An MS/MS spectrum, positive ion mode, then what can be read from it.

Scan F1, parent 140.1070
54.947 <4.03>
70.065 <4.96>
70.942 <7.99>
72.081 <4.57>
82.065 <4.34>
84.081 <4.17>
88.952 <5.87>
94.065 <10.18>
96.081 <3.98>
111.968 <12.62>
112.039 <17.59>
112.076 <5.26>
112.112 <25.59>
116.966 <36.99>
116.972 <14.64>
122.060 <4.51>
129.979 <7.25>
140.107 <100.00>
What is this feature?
Neutral losses: CO to 112.112, C2H4 to 112.076, C2H6O to 94.065. Main product ions: 112.112 C7H14N+, 112.076 C6H10NO+, 94.065 C6H8N+, 82.065 C5H8N+, 72.081 C4H10N+, 70.065 C4H8N+. Best ion formula, uncertain: C8H14NO+. RT 3.4 min.

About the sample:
Sample origin: Homo sapiens
Material: stool
Method: LC-MS/MS positive, data-dependent MS2 setting IE1
Treatment: vegan diet
Extract: wet
Title: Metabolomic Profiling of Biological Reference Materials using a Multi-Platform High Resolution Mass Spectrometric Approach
Tags: Metabolomics, Biofluid
